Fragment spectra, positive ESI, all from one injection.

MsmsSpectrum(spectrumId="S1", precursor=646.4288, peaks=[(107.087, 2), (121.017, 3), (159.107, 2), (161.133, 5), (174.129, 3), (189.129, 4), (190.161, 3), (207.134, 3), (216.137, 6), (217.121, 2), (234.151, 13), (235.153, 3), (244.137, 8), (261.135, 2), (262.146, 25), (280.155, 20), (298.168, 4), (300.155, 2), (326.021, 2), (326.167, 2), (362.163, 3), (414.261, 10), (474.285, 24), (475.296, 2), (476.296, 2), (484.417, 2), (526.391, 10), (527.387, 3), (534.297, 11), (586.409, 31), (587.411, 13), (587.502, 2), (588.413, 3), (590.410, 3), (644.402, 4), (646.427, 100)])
Ion formula probably C35H61NNaO8+. RT 8.4 min.
Peak assignments: 161.133 C12H17+ | 174.129 C12H16N+ | 207.134 C11H20NaO2+ | 234.151 C14H20NO2+ | 261.135 C12H21O6+ | 280.155 C15H22NO4+ | 300.155 C16H23NNaO3+ | 414.261 C23H37NNaO4+ | 474.285 C25H41NNaO6+ | 476.296 C25H43NNaO6+ | 484.417 C32H54NO2+ | 526.391 C33H52NO4+ | 527.387 C28H56NaO7+ | 590.410 C34H56NO7+ loss of CH5NaO | 646.427 C35H61NNaO8+ precursor

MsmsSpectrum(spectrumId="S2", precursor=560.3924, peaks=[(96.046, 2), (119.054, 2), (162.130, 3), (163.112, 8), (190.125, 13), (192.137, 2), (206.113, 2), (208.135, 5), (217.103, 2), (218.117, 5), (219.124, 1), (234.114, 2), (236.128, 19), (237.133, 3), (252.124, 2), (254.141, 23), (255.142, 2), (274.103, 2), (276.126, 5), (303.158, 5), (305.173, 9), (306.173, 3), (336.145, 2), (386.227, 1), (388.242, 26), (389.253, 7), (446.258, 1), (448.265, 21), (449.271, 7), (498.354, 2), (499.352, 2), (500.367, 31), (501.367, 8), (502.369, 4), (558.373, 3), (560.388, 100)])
Ion C31H55NNaO6+, likely [M+Na]+ of C31H55NO6; structure open. RT 8.4 min.
Peak assignments: 163.112 C11H15O+ | 219.124 C10H19O5+ | 234.114 C13H16NO3+ | 236.128 C13H18NO3+ | 252.124 C13H18NO4+ | 254.141 C13H20NO4+ | 274.103 C13H17NNaO4+ | 386.227 C21H33NNaO4+ | 388.242 C21H35NNaO4+ | 448.265 C23H39NNaO6+ | 500.367 C29H51NNaO4+ loss of C2H4O2 | 560.388 C31H55NNaO6+ precursor

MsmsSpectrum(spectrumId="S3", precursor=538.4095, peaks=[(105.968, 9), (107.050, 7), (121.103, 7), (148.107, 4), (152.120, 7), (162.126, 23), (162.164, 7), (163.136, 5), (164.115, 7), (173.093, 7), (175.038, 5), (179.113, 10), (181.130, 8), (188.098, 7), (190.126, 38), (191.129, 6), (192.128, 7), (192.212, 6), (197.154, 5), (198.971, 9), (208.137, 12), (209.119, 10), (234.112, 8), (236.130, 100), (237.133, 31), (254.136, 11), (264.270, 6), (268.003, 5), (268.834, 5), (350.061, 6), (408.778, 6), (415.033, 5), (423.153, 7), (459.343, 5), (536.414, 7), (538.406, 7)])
Ion formula probably C31H56NO6+. RT 8.4 min.

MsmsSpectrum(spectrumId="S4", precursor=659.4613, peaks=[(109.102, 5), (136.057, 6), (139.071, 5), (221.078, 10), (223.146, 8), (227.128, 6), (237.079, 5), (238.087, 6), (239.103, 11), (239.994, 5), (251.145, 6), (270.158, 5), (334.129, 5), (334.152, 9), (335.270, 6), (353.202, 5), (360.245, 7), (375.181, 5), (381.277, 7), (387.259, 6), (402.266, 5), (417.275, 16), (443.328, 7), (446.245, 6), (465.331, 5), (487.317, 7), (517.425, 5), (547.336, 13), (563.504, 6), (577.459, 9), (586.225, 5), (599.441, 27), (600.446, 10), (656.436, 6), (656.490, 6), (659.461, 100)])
Ion C36H64N2NaO7+, likely [M+Na]+ of C36H64N2O7; structure open. A better scan would help confirm this. RT 8.6 min.
Peak assignments: 109.102 C8H13+ | 139.071 C3H11N2O4+ | 227.128 C12H19O4+ | 238.087 C15H12NO2+ | 334.129 C17H20NO6+ | 402.266 C24H36NO4+ | 443.328 C27H43N2O3+ | 487.317 C26H44N2NaO5+ | 547.336 C28H48N2NaO7+ | 659.461 C36H64N2NaO7+ precursor

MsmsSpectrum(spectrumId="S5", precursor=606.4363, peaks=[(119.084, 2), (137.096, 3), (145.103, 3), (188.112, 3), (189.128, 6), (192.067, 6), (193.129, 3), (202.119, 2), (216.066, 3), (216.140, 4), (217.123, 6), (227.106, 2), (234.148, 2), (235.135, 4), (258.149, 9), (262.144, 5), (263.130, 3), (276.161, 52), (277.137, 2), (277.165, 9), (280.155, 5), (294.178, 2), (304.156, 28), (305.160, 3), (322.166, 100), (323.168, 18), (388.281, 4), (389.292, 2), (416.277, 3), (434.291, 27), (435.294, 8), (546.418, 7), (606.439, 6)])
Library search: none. Ranked ion formulas (unconfirmed): C35H60NO7+ (93% of fragment height). Under C35H60NO7+: main product ions: 546.418 C33H56NO5+, 434.291 C25H40NO5+, 322.166 C17H24NO5+, 304.156 C17H22NO4+, 280.155 C15H22NO4+, 276.161 C16H22NO3+, 262.144 C15H20NO3+, 258.149 C16H20NO2+, 217.123 C14H17O2+, 189.128 C13H17O+. RT 8.7 min.

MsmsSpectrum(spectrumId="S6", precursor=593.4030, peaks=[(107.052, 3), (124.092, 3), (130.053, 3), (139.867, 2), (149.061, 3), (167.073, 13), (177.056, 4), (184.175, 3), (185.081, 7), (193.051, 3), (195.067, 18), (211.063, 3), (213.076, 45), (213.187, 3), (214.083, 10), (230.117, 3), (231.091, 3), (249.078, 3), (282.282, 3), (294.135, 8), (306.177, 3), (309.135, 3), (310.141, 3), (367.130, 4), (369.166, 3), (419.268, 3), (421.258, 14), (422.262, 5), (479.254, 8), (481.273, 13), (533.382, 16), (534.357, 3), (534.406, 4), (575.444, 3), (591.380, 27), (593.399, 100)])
[M+Na]+ of C32H58O8; best candidate, uncertain: tris(2-ethylhexyl) 2-acetyloxypropane-1,2,3-tricarboxylate, CCCCC(CC)COC(=O)CC(CC(=O)OCC(CC)CCCC)(OC(C)=O)C(=O)OCC(CC)CCCC. RT 8.7 min.
Peak assignments: 185.081 C9H13O4+ | 193.051 C10H9O4+ | 213.076 C10H13O5+ | 249.078 C13H13O5+ | 309.135 C16H21O6+ | 421.258 C22H38NaO6+ | 481.273 C24H42NaO8+ | 593.399 C32H58NaO8+ precursor
Possible structures for C32H58O8 [M+Na]+ (probability): tris(2-ethylhexyl) 2-acetyloxypropane-1,2,3-tricarboxylate, CCCCC(CC)COC(=O)CC(CC(=O)OCC(CC)CCCC)(OC(C)=O)C(=O)OCC(CC)CCCC: 54% | CC(=O)OC(CC(=O)OCCCCCC(C)C)(CC(=O)OCCCCCC(C)C)C(=O)OCCCCCC(C)C: 6% | other: 40%

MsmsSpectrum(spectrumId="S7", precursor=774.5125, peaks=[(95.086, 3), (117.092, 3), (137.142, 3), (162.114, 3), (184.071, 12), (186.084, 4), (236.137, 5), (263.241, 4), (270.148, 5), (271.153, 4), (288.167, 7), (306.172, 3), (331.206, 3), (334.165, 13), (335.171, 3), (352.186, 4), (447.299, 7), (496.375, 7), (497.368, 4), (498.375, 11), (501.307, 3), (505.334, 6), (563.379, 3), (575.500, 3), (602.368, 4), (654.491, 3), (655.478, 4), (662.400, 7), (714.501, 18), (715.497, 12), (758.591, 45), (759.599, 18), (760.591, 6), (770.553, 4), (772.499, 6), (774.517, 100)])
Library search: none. No confident formula. Small ions: 117.092 C6H13O2+, 95.086 C7H11+. RT 8.8 min.

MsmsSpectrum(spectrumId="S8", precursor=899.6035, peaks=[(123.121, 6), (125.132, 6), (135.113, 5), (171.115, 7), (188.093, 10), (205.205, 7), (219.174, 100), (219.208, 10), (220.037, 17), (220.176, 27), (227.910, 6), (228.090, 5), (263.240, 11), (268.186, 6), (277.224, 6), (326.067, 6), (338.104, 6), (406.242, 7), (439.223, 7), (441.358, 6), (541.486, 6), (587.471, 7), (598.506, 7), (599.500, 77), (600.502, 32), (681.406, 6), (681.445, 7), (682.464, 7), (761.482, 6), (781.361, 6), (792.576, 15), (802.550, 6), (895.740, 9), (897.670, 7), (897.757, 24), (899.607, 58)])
Ion formula probably C56H83O9+. This ion alone may not settle the call. RT 8.8 min.
Peak assignments: 125.132 C9H17+ | 171.115 C13H15+ | 219.174 C15H23O+ | 439.223 C30H31O3+ | 441.358 C26H49O5+ | 541.486 C33H65O5+ | 587.471 C37H63O5+ | 599.500 C39H67O4+ | 681.445 C45H61O5+ | 899.607 C56H83O9+ precursor

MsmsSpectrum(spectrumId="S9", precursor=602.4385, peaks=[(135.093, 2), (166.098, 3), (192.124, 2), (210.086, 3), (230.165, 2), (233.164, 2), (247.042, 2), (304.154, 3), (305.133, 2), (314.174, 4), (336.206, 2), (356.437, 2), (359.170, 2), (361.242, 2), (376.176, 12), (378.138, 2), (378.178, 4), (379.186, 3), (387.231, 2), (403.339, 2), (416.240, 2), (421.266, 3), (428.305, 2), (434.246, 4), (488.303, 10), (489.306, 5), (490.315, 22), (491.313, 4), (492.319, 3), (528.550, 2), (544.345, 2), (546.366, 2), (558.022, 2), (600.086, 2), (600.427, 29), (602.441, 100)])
Ion formula probably C34H61NNaO6+. A better scan would help confirm this. RT 8.9 min.

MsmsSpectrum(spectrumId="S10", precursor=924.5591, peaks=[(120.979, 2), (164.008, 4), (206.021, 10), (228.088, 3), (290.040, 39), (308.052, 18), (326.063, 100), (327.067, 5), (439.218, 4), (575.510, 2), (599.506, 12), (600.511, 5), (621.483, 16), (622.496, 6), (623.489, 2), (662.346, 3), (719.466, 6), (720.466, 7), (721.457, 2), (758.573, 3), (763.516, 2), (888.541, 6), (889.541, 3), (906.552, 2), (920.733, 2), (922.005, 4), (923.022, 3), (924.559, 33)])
Ion C47H84NNaO13P+, likely [M+Na]+ of C47H84NO13P; structure open. Class: Glycerophospholipids. A better scan would help confirm this. RT 8.9 min.
Peak assignments: 599.506 C39H67O4+ | 924.559 C47H84NNaO13P+ precursor
Possible structures for C47H84NO13P [M+Na]+ (probability): CCCCCC=CCC=CCC=CCC=CCCCC(=O)OC(COC(=O)CCCCCCCCCCCCCCC)COP(=O)(O)OCCNCC1(O)OCC(O)C(O)C1O: 15% | CCCCCC=CCC=CCCCCCCCC(=O)OCC(COP(=O)(O)OCCNCC1(O)OCC(O)C(O)C1O)OC(=O)CCCCCCCC=CCC=CCCCCC (in silico): 4% | other: 81%

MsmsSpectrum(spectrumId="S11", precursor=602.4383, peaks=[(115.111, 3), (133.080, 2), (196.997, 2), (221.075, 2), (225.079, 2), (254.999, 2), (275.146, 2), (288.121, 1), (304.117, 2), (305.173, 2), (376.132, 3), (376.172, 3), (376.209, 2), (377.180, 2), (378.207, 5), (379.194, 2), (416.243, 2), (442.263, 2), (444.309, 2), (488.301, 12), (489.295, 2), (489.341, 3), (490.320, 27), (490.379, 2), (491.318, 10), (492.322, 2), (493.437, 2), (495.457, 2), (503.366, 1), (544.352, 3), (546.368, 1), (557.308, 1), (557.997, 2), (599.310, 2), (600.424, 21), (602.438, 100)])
Ion formula probably C34H61NNaO6+. A better scan would help confirm this. RT 8.9 min.

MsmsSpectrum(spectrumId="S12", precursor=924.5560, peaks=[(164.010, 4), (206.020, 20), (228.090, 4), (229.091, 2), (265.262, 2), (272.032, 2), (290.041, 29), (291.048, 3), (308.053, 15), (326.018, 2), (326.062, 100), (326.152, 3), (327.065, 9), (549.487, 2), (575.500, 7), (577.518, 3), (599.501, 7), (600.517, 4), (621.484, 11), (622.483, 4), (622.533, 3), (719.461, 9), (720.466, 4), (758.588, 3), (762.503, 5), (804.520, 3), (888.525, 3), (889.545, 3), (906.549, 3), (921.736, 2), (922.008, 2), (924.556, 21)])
Ion C47H84NNaO13P+, likely [M+Na]+ of C47H84NO13P; structure open. Class: Glycerophospholipids. A better scan would help confirm this. RT 8.9 min.
Peak assignments: 600.517 C35H70NO6+ | 762.503 C41H74NNaO8P+ | 924.556 C47H84NNaO13P+ precursor
Possible structures for C47H84NO13P [M+Na]+ (probability): CCCCCC=CCC=CCC=CCC=CCCCC(=O)OC(COC(=O)CCCCCCCCCCCCCCC)COP(=O)(O)OCCNCC1(O)OCC(O)C(O)C1O: 15% | CCCCCC=CCC=CCCCCCCCC(=O)OCC(COP(=O)(O)OCCNCC1(O)OCC(O)C(O)C1O)OC(=O)CCCCCCCC=CCC=CCCCCC (in silico): 4% | other: 81%

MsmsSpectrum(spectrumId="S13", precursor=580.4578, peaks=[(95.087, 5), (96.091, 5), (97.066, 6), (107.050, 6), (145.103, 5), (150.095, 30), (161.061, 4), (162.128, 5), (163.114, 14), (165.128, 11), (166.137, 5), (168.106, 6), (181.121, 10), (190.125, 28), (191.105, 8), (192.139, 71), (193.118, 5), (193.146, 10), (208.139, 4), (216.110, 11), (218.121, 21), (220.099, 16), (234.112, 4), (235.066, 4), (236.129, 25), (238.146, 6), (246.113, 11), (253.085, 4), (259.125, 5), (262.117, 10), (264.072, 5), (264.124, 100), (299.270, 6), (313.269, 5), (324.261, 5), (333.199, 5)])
Ion formula probably C34H62NO6+. This ion alone may not settle the call. RT 8.9 min.
Peak assignments: 107.050 C7H7O+ | 162.128 C11H16N+ | 165.128 C11H17O+ | 181.121 C11H17O2+ | 192.139 C12H18NO+ | 234.112 C13H16NO3+ | 236.129 C13H18NO3+ | 246.113 C14H16NO3+ | 264.124 C14H18NO4+

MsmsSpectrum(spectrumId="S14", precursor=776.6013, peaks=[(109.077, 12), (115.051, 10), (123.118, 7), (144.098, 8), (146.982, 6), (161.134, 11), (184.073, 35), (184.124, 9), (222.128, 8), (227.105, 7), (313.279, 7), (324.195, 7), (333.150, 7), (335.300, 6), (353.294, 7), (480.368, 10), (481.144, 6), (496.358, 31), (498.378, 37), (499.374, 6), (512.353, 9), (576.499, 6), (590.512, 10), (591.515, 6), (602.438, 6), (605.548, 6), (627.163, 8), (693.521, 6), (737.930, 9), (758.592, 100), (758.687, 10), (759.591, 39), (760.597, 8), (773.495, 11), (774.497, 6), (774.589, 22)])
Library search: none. No confident formula. Mass differences fit H2O to 758.592. Small ions: 123.118 C9H15+, 109.077 C6H9N2+. RT 8.9 min.

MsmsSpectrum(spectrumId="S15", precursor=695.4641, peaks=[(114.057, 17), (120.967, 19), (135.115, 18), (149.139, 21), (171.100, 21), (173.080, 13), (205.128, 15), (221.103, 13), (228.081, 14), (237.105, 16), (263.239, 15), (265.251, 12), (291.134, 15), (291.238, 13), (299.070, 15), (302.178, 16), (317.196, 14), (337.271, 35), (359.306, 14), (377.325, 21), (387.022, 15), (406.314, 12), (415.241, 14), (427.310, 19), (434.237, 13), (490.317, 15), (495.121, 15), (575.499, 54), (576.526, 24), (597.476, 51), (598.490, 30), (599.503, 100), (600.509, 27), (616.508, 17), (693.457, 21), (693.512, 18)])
Tentatively the lipid PA 34:2 (C37H69O8P, [M+Na]+). This ion alone may not settle the call. RT 9.0 min.
Peak assignments: 120.967 C2H2O4P+ | 171.100 C7H16NaO3+ | 263.239 C18H31O+ | 377.325 C21H45O5+ | 575.499 C35H68NaO4+ | 599.503 C37H68NaO4+ loss of HO4P

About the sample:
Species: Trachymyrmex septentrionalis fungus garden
Mass spectrometer: maXis
Method: reverse phase C18, ESI positive, maXis Q-TOF
Material: fungus garden
Extract: dichloromethane-methanol 2:1
Latitude and longitude as deposited: 34.68 N, 78.60 W
Dataset: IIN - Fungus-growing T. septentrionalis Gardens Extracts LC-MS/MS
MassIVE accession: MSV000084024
